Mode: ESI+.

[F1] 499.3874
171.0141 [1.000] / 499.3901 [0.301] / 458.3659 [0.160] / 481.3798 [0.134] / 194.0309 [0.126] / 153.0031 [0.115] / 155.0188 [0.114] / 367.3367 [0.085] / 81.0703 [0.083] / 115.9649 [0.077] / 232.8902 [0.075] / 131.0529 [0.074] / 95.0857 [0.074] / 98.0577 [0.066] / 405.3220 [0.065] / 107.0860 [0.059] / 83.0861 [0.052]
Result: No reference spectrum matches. Formula: undetermined. Fragments with one fitting formula: 107.0860 C8H11+, 95.0857 C7H11+, 83.0861 C6H11+, 81.0703 C6H9+. Eluted at 10.1 min.

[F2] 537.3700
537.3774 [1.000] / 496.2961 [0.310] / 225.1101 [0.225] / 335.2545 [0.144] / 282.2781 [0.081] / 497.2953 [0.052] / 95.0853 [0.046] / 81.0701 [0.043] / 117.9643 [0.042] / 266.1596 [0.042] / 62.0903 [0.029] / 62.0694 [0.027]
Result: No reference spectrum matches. Formula: undetermined. Fragments with one fitting formula: 95.0853 C7H11+, 81.0701 C6H9+. Eluted at 8.5 min.

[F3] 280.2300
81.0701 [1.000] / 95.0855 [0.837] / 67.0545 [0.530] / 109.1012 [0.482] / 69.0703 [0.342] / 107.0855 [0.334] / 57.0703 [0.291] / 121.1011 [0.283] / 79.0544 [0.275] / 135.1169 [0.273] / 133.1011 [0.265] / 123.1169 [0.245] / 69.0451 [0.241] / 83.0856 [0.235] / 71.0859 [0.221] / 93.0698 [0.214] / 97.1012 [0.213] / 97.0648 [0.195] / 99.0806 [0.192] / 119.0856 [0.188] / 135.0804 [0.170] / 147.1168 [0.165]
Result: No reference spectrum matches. Formula: undetermined. Fragments with one fitting formula: 79.0544 C6H7+, 71.0859 C5H11+, 69.0703 C5H9+, 69.0451 C3H5N2+, 67.0545 C5H7+, 57.0703 C4H9+. Eluted at 5.6 min.

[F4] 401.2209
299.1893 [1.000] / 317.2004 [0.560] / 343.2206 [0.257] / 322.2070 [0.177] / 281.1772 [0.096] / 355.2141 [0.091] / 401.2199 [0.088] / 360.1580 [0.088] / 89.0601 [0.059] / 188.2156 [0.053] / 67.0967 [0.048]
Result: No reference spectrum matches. Formula candidates: C18H33N4O4S+ (64% of fragment height). Fragments with one fitting formula: 89.0601 C4H9O2+. Eluted at 7.4 min.

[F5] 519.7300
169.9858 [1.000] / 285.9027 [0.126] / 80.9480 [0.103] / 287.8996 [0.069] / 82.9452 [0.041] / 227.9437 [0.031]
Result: Reads as inorganic or metal-containing ion. Eluted at 0.3 min.

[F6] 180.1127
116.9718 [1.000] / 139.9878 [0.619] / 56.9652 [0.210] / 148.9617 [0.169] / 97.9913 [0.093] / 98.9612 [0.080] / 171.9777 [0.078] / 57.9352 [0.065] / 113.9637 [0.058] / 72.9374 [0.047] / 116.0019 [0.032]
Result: Best ion formula, uncertain: C9H14N3O+. Another ion of the same compound would help confirm this. Some main peaks are unassigned, so the spectrum may be mixed. Eluted at 8.3 min.

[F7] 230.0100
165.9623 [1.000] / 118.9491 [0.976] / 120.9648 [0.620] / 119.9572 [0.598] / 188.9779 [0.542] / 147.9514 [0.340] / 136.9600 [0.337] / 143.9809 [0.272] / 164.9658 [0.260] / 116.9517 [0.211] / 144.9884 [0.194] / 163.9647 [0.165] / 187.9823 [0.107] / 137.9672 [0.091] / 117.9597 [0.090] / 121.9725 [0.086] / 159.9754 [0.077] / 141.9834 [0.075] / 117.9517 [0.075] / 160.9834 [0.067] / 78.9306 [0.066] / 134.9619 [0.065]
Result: Reads as inorganic or metal-containing ion. Eluted at 10.3 min.

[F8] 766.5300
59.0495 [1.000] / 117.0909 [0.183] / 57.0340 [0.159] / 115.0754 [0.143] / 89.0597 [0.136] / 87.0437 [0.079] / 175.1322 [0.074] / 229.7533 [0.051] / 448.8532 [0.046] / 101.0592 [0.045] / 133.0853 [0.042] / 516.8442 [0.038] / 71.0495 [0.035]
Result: Best ion formula, uncertain: C39H76NO13+. This spectrum alone may not be enough to confirm it. Eluted at 9.3 min.
Chance of each structure for C39H72O13 [M+NH4]+: CCCCCCCCCc1ccc(OCCOCCOCCOCCOCCOCCOCCOCCOCCOCCOCCOCCO)cc1, p=0.25 | not listed, p=0.75
Peak assignments: 57.0340 = C3H5O+ | 59.0495 = C3H7O+ | 87.0437 = C4H7O2+ | 89.0597 = C4H9O2+ | 101.0592 = C5H9O2+ | 115.0754 = C6H11O2+ | 117.0909 = C6H13O2+ | 133.0853 = C6H13O3+ | 175.1322 = C9H19O3+

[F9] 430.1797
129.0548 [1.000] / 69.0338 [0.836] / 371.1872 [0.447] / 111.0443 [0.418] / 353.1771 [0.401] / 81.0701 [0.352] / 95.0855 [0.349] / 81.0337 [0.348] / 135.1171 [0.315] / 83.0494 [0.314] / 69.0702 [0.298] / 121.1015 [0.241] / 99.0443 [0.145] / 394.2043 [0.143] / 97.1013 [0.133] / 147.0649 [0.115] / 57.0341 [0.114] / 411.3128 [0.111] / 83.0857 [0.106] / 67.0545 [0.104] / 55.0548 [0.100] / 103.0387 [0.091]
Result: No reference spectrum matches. Formula: undetermined. Precursor loses HCl to 394.2043. Fragments with one fitting formula: 135.1171 C10H15+, 129.0548 C6H9O3+, 121.1015 C9H13+, 111.0443 C6H7O2+, 103.0387 C4H7O3+, 99.0443 C5H7O2+, 97.1013 C7H13+, 95.0855 C7H11+, 83.0857 C6H11+, 83.0494 C5H7O+, 81.0701 C6H9+, 81.0337 C5H5O+, 69.0702 C5H9+, 69.0338 C4H5O+, 67.0545 C5H7+. Eluted at 7.2 min.

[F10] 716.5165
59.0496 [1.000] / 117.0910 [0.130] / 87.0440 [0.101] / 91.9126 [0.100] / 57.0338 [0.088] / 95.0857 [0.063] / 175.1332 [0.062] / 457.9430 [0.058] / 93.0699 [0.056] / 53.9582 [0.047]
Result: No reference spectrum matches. Formula candidates: C35H74NO13+ (78% of fragment height). Fragments with one fitting formula: 117.0910 C6H13O2+, 95.0857 C7H11+, 93.0699 C7H9+, 87.0440 C4H7O2+, 59.0496 C3H7O+, 57.0338 C3H5O+. Eluted at 9.8 min.

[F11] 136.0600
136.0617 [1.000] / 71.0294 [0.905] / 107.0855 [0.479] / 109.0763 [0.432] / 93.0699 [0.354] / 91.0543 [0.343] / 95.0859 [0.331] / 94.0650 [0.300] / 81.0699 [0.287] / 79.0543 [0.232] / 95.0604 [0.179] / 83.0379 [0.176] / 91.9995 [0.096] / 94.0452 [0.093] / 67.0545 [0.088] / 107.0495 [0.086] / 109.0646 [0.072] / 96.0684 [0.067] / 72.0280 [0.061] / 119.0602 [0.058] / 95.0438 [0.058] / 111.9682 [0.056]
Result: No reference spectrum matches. Formula: undetermined. Fragments with one fitting formula: 67.0545 C5H7+. Eluted at 4.8 min.

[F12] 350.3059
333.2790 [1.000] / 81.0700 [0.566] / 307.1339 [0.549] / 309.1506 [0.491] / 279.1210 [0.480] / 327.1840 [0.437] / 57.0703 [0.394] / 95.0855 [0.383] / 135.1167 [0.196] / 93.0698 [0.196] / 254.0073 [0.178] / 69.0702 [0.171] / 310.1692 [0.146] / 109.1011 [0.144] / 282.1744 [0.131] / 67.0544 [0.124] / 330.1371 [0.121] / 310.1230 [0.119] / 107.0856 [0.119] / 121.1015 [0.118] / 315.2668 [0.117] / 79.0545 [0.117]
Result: Best ion formula, uncertain: C22H40NO2+. Eluted at 6.2 min.
Peak assignments: 57.0703 = C4H9+ | 67.0544 = C5H7+ | 69.0702 = C5H9+ | 79.0545 = C6H7+ | 81.0700 = C6H9+ | 93.0698 = C7H9+ | 95.0855 = C7H11+ | 107.0856 = C8H11+ | 109.1011 = C8H13+ | 121.1015 = C9H13+ | 135.1167 = C10H15+ | 333.2790 = C22H37O2+

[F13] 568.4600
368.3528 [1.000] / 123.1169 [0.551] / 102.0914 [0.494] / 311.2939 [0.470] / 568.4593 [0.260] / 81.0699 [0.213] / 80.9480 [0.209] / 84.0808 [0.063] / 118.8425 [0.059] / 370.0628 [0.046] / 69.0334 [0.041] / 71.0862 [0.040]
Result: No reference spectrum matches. Formula: undetermined. Fragments with one fitting formula: 123.1169 C9H15+, 102.0914 C5H12NO+, 84.0808 C5H10N+, 81.0699 C6H9+. Eluted at 8.1 min.

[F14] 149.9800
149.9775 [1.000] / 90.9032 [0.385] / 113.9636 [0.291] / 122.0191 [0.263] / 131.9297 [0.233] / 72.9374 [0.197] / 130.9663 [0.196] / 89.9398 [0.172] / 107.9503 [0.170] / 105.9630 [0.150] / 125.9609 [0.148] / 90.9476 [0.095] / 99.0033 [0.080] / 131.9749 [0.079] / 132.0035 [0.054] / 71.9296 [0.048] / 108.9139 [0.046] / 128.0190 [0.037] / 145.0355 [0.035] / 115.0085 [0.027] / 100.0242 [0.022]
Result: Reads as inorganic or metal-containing ion. Eluted at 1.4 min.

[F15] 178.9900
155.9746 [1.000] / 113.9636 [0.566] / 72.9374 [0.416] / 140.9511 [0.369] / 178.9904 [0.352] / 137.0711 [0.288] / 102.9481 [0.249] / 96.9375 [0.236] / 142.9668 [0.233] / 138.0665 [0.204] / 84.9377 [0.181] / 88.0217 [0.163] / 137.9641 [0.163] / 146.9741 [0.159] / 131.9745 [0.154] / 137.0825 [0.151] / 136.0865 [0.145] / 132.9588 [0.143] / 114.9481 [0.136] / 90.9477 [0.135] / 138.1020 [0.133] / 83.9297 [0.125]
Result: Reads as inorganic or metal-containing ion. Eluted at 9.0 min.

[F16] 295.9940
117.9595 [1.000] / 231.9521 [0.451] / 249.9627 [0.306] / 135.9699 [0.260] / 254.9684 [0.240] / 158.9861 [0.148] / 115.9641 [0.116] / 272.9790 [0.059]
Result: Reads as inorganic or metal-containing ion. Eluted at 10.2 min.

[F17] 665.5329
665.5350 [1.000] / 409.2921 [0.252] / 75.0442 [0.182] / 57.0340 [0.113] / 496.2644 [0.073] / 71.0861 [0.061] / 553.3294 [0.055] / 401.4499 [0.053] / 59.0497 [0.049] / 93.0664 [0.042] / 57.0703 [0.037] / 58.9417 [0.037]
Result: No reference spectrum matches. Formula candidates: C38H74NaO7+ (63% of fragment height). Fragments with one fitting formula: 75.0442 C3H7O2+, 71.0861 C5H11+, 59.0497 C3H7O+, 57.0703 C4H9+, 57.0340 C3H5O+. Eluted at 11.3 min.

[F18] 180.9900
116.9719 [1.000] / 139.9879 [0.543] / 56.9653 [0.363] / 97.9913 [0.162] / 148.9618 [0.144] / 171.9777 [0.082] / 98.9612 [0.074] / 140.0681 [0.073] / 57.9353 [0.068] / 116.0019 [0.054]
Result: Reads as inorganic or metal-containing ion. Eluted at 7.8 min.

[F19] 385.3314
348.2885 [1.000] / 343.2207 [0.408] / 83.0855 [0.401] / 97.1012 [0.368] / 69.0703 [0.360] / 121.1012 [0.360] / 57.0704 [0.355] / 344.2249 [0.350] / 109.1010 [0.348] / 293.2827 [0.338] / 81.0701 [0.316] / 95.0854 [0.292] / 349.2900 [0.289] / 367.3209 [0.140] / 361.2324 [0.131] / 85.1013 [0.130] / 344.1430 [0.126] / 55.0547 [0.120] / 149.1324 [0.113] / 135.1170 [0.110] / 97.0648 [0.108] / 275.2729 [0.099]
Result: The ion is C23H45O4+. Eluted at 7.1 min.
Peak assignments: 55.0547 = C4H7+ | 57.0704 = C4H9+ | 69.0703 = C5H9+ | 81.0701 = C6H9+ | 83.0855 = C6H11+ | 85.1013 = C6H13+ | 95.0854 = C7H11+ | 97.0648 = C6H9O+ | 97.1012 = C7H13+ | 109.1010 = C8H13+ | 121.1012 = C9H13+ | 135.1170 = C10H15+ | 149.1324 = C11H17+ | 275.2729 = C20H35+ | 367.3209 = C23H43O3+

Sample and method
Source: Mus musculus
Instrument: Q Exactive
This injection: method: C18 reverse phase, positive mode, Q Exactive; extract: methanol-water (4:1); health: healthy; strain: C57BL/6N; treatment: control (no sleep deprivation); material: serum
Data set: ONR Primary - plasma
Accession: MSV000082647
